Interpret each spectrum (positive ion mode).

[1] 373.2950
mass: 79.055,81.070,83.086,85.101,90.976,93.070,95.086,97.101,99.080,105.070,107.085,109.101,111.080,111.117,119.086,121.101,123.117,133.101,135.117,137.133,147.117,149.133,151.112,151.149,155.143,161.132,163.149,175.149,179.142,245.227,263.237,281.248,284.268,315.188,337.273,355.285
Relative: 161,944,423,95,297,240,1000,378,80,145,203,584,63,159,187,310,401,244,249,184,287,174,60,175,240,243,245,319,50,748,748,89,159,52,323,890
A weak lead: MG 18:1;O, C21H40O5, [M+H]+. tR 5.5 min.
Peak formulas, by exact mass: 79.055 C6H7+ | 81.070 C6H9+ | 83.086 C6H11+ | 85.101 C6H13+ | 93.070 C7H9+ | 95.086 C7H11+ | 97.101 C7H13+ | 99.080 C6H11O+ | 105.070 C8H9+ | 107.085 C8H11+ | 109.101 C8H13+ | 111.080 C7H11O+ | 111.117 C8H15+ | 119.086 C9H11+ | 121.101 C9H13+ | 123.117 C9H15+ | 133.101 C10H13+ | 135.117 C10H15+ | 137.133 C10H17+ | 147.117 C11H15+ | 149.133 C11H17+ | 151.112 C10H15O+ | 151.149 C11H19+ | 155.143 C10H19O+ | 161.132 C12H17+ | 163.149 C12H19+ | 175.149 C13H19+ | 179.142 C12H19O+ | 245.227 C18H29+ | 263.237 C18H31O+ | 281.248 C18H33O2+ loss of C3H8O3 | 337.273 C21H37O3+ loss of 2 H2O | 355.285 C21H39O4+ loss of H2O

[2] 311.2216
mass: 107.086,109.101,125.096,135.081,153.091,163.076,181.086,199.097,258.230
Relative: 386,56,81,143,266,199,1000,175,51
Ion C18H31O4+, likely [M+H]+ of C18H30O4; structure open. tR 5.7 min.
Chance of each structure for C18H30O4 [M+H]+: 0.09 CC(C)COC(=O)C1=C(C(=O)OCC(C)C)C(C)CCC1C | 0.07 CC(C(=O)OCC(C)C)=C(C(=O)OCC(C)C)C1CCCC1 | 0.06 dibutyl 3,6-dimethylcyclohexene-1,2-dicarboxylate, CCCCOC(=O)C1=C(C(=O)OCCCC)C(C)CCC1C | 0.05 CC1=CCC(C(=O)OCC(C)C)C(C(=O)OCC(C)C)C1C | 0.04 CC1=CC(C)C(C(=O)OCC(C)C)C(C(=O)OCC(C)C)C1 | 0.69 not listed
Peak formulas, by exact mass: 107.086 C8H11+ | 109.101 C8H13+ | 125.096 C8H13O+ | 135.081 C9H11O+ | 153.091 C9H13O2+ | 163.076 C10H11O2+ | 181.086 C10H13O3+ | 199.097 C10H15O4+

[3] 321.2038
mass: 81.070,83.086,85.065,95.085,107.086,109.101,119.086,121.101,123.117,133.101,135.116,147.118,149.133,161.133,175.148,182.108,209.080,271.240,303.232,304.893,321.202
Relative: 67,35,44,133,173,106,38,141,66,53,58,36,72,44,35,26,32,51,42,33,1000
Best ion formula, uncertain: C17H30NaO4+. tR 5.5 min.
Peak formulas, by exact mass: 81.070 C6H9+ | 83.086 C6H11+ | 85.065 C5H9O+ | 95.085 C7H11+ | 107.086 C8H11+ | 109.101 C8H13+ | 119.086 C9H11+ | 121.101 C9H13+ | 123.117 C9H15+ | 133.101 C10H13+ | 135.116 C10H15+ | 147.118 C11H15+ | 149.133 C11H17+ | 161.133 C12H17+ | 175.148 C13H19+ | 321.202 precursor

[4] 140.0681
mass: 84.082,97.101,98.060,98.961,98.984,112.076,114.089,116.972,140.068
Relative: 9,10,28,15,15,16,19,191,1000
Small ions: 98.060 C5H8NO+. tR 5.7 min.

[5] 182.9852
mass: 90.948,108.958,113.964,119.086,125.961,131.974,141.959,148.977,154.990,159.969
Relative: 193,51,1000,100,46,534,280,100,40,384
Likely inorganic or metal-containing ion. tR 5.4 min.

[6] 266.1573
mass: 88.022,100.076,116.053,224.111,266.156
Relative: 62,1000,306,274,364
Ion C15H24NOS+, likely [M+H]+ of C15H23NOS; structure open. tR 5.7 min.
Peak formulas, by exact mass: 88.022 C3H6NS+ | 100.076 C5H10NO+ | 116.053 C5H10NS+ | 224.111 C12H18NOS+ loss of C3H6 | 266.156 precursor

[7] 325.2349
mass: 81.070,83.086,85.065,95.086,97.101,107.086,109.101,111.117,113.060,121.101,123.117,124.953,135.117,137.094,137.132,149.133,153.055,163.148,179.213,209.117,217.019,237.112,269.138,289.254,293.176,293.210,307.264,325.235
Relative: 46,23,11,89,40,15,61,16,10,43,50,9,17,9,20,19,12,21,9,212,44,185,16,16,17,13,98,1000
Best ion formula, uncertain: C17H34NaO4+. tR 5.7 min.

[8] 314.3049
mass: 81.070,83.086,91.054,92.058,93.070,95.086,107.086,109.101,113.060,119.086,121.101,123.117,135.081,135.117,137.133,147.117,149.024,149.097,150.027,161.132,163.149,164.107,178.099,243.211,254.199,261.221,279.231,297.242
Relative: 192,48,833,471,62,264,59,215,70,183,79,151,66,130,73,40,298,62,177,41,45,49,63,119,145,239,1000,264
Small ions: 113.060 C6H9O2+, 109.101 C8H13+, 107.086 C8H11+, 95.086 C7H11+, 93.070 C7H9+, 91.054 C7H7+, 81.070 C6H9+. Possible markers: 91.054 (benzyl or tropylium). tR 5.4 min.

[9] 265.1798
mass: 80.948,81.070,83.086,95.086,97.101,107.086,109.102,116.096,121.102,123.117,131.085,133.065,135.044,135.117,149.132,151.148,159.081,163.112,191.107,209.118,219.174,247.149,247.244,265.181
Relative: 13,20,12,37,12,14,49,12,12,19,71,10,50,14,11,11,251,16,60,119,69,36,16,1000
Ion C16H25O3+, likely [M+H]+ of C16H24O3; structure open. tR 5.6 min.
Peak formulas, by exact mass: 81.070 C6H9+ | 83.086 C6H11+ | 95.086 C7H11+ | 97.101 C7H13+ | 107.086 C8H11+ | 109.102 C8H13+ | 121.102 C9H13+ | 123.117 C9H15+ | 131.085 C10H11+ | 133.065 C9H9O+ | 135.044 C8H7O2+ | 135.117 C10H15+ | 149.132 C11H17+ | 151.148 C11H19+ | 163.112 C11H15O+ | 191.107 C12H15O2+ loss of C4H10O | 209.118 C12H17O3+ loss of C4H8 | 219.174 C15H23O+ loss of CH2O2 | 265.181 precursor

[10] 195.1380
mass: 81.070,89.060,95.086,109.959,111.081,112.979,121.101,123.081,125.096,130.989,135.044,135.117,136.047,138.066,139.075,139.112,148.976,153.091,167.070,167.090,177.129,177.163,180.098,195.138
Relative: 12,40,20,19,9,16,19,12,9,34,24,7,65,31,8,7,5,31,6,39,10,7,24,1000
Ion C12H19O2+, likely [M+H]+ of C12H18O2; structure open. tR 5.5 min.

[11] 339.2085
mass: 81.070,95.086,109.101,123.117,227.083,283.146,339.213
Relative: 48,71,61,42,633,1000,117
Precursor loses C4H8 to 283.146. Small ions: 109.101 C8H13+, 95.086 C7H11+. Formula candidates: C20H32ClO2+ 0.22. tR 5.5 min.

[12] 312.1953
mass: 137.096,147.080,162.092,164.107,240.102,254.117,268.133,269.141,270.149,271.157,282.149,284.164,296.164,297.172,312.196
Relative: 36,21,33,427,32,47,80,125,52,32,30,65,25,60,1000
[M+H]+ of C20H25NO2; a weak lead is CC1=CC(=O)C(C(C)C)=CC1=Nc1cc(C(C)C)c(O)cc1C or something close to it. tR 5.4 min.
Chance of each structure for C20H25NO2 [M+H]+: 0.41 CC1=CC(=O)C(C(C)C)=CC1=Nc1cc(C(C)C)c(O)cc1C | 0.59 not listed
Peak formulas, by exact mass: 137.096 C9H13O+ | 147.080 C10H11O+ | 162.092 C10H12NO+ | 164.107 C10H14NO+ | 240.102 C15H14NO2+ loss of C5H12 | 254.117 C16H16NO2+ loss of C4H10 | 268.133 C17H18NO2+ loss of C3H8 | 269.141 C17H19NO2+• | 270.149 C17H20NO2+ loss of C3H6 | 282.149 C18H20NO2+ loss of C2H6 | 284.164 C18H22NO2+ loss of C2H4 | 296.164 C19H22NO2+ loss of CH4 | 297.172 C19H23NO2+• | 312.196 precursor

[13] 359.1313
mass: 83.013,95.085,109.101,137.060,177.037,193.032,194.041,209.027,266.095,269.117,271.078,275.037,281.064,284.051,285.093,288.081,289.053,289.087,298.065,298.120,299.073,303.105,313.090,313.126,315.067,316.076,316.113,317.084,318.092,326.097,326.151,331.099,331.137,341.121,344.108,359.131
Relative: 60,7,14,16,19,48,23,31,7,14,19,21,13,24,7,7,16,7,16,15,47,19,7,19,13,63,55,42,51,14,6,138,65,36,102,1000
Precursor loses H2O to 341.121, CO to 331.137, C2H4 to 331.099, C3H6 to 317.084. Formula candidates: C20H23O4S+ 0.55; C14H24NaO9+ 0.44. Under C20H23O4S+: peaks explained: 341.121 C20H21O3S+, 331.137 C19H23O3S+, 331.099 C18H19O4S+, 317.084 C17H17O4S+, 313.126 C19H21O2S+, 313.090 C18H17O3S+, 303.105 C17H19O3S+, 299.073 C17H15O3S+, 289.053 C15H13O4S+, 281.064 C17H13O2S+, 275.037 C14H11O4S+, 271.078 C16H15O2S+, 269.117 C17H17O3+, 209.027 C10H9O3S+, 193.032 C10H9O2S+, 177.037 C10H9OS+, 137.060 C8H9O2+, 109.101 C8H13+, 95.085 C7H11+, 83.013 C4H3O2+. tR 5.3 min.

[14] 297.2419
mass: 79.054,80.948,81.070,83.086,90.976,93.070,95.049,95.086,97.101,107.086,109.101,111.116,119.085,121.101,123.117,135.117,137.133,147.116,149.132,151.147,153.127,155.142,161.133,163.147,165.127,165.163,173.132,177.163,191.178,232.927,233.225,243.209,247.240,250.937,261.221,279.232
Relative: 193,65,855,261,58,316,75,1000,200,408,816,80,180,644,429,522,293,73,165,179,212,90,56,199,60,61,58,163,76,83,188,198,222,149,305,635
Ion formula C18H33O3+; adduct and structure open. A better scan would help confirm this. tR 5.6 min.
Peak formulas, by exact mass: 79.054 C6H7+ | 81.070 C6H9+ | 83.086 C6H11+ | 93.070 C7H9+ | 95.049 C6H7O+ | 95.086 C7H11+ | 97.101 C7H13+ | 107.086 C8H11+ | 109.101 C8H13+ | 111.116 C8H15+ | 119.085 C9H11+ | 121.101 C9H13+ | 123.117 C9H15+ | 135.117 C10H15+ | 137.133 C10H17+ | 147.116 C11H15+ | 149.132 C11H17+ | 151.147 C11H19+ | 155.142 C10H19O+ | 161.133 C12H17+ | 163.147 C12H19+ | 165.127 C11H17O+ | 165.163 C12H21+ | 177.163 C13H21+ | 261.221 C18H29O+ loss of 2 H2O | 279.232 C18H31O2+ loss of H2O

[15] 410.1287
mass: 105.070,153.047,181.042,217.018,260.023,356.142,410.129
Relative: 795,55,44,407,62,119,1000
Ion C21H26Cl2NO3+, likely [M+H]+ of C21H25Cl2NO3; structure open. tR 5.7 min.
Peak formulas, by exact mass: 105.070 C8H9+ | 153.047 C9H10Cl+ | 181.042 C10H10ClO+ | 217.018 C10H11Cl2O+ | 260.023 C11H12Cl2NO2+ | 356.142 C21H23ClNO2+ loss of H3ClO | 410.129 precursor

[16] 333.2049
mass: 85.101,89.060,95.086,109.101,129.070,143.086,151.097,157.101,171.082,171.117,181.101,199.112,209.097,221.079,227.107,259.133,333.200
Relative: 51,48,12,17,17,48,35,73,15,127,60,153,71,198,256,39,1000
Small ions: 171.117 C13H15+, 157.101 C12H13+, 151.097 C6H15O4+, 143.086 C11H11+, 129.070 C10H9+, 109.101 C8H13+, 89.060 C4H9O2+, 85.101 C6H13+. Possible markers: 89.060 (polyethylene glycol unit). tR 5.7 min.

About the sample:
Organism or sample type: Homo sapiens
Instrument: Q Exactive
Preparation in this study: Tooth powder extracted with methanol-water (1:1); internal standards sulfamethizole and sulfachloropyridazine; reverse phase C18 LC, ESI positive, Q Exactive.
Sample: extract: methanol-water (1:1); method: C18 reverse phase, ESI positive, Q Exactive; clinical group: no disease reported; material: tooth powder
Study: phase2 1000 teeth
Tags: Teeth, Stains
Repository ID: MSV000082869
